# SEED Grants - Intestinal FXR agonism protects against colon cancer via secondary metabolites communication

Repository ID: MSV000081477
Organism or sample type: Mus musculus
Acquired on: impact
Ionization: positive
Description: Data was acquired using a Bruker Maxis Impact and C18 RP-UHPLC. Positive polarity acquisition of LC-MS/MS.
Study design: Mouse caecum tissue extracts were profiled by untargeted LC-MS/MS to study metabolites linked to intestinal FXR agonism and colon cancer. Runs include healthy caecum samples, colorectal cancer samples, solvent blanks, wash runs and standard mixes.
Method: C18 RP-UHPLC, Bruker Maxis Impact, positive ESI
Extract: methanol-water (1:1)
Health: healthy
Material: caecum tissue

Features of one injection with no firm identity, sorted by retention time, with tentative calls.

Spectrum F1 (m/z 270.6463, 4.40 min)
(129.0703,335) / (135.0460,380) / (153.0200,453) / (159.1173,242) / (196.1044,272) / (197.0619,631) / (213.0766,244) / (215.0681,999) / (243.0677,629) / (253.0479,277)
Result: Unassigned.

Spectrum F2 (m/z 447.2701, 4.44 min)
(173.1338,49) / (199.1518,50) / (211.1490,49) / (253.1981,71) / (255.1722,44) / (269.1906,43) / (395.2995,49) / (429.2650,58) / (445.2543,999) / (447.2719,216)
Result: Ion formula probably C24H40NaO6+. A better scan would help confirm this.

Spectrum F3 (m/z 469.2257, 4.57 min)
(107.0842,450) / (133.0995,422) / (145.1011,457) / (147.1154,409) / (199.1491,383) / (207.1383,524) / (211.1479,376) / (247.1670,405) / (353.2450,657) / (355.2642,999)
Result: Ion formula probably C24H37O7S+. Another ion of the same compound would help confirm this.

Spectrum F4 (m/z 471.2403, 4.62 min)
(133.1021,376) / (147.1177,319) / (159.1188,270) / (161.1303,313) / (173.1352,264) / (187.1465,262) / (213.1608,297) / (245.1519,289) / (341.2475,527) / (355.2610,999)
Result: Likely formula C24H38O7S ([M+H]+, ion C24H39O7S+).

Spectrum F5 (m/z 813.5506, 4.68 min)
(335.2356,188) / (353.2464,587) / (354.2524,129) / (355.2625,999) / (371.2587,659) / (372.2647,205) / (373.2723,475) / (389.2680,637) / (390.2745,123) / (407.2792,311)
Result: Composition C48H77O10+; not identified further. A better scan would help confirm this. Estimated probability 0.97.
Assigned peaks: 335.2356 C24H31O+; 353.2464 C24H33O2+; 355.2625 C24H35O2+; 371.2587 C24H35O3+; 373.2723 C24H37O3+; 389.2680 C24H37O4+; 407.2792 C24H39O5+

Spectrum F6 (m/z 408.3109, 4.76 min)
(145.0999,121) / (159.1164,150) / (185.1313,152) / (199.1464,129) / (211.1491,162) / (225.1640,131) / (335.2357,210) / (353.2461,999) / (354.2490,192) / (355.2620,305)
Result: Ion formula probably C24H42NO4+. A better scan would help confirm this. Much of the strong signal is not assigned to this ion.

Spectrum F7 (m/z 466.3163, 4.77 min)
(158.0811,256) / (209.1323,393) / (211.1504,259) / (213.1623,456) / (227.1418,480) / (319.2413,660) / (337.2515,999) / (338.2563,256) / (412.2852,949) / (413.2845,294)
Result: [M+H]+ of C26H43NO6, probably glycocholic acid, CC(CCC(=O)NCC(=O)O)C1CCC2C3C(O)CC4CC(O)CCC4(C)C3CC(O)C12C. Estimated probability 0.88.
Structure candidates for C26H43NO6 [M+H]+, most likely first: glycocholic acid, CC(CCC(=O)NCC(=O)O)C1CCC2C3C(O)CC4CC(O)CCC4(C)C3CC(O)C12C, p=0.88; none of these, p=0.12
Assigned peaks: 158.0811 C7H12NO3+ (*C(C)CCC(=O)NCC(=O)O); 209.1323 C16H17+; 319.2413 C24H31+; 337.2515 C24H33O+; 412.2852 C26H38NO3+

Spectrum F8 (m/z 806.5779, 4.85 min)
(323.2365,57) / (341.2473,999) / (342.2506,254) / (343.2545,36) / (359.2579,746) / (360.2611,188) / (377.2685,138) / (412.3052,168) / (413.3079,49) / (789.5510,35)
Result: Likely Norcholic acid, CC(CC(=O)O)C1CCC2C3C(O)CC4CC(O)CCC4(C)C3CC(O)C12C or a close isomer (C23H38O5, [2M+NH4]+). Another ion of the same compound would help confirm this. Estimated probability 0.80.
Assigned peaks: 323.2365 C23H31O+; 341.2473 C23H33O2+; 359.2579 C23H35O3+; 377.2685 C23H37O4+; 412.3052 C23H42NO5+

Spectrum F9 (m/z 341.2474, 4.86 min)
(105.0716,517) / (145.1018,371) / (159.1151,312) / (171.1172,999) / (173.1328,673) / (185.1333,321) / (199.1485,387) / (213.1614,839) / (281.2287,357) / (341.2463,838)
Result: Composition C23H33O2+; not identified further.

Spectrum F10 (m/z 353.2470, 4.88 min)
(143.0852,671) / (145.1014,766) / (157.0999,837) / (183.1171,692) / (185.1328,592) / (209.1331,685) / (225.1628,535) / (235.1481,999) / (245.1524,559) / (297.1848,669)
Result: Composition C24H33O2+; not identified further.

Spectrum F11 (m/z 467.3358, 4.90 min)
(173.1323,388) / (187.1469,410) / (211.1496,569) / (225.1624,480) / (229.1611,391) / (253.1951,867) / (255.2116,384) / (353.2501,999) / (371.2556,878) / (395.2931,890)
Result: Composition C27H47O6+; not identified further.

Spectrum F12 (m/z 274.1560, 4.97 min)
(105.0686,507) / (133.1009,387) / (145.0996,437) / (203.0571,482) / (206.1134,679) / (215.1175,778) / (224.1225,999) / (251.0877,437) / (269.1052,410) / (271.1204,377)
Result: Fragments with one fitting formula: 133.1009 C10H13+.

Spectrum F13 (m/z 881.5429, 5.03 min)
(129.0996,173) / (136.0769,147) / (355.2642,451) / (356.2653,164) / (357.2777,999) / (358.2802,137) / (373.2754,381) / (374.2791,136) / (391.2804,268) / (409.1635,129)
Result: No confident match or formula.

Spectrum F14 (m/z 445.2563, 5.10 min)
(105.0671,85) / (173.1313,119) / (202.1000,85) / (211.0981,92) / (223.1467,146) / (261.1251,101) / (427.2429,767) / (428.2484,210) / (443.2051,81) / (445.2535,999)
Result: Ion formula probably C24H38NaO6+.

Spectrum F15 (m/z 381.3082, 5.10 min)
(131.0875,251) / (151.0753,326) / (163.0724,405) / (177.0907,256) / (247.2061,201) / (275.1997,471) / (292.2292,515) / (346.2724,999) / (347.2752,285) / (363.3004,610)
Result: Precursor loses H2O + NH3 to 346.2724.
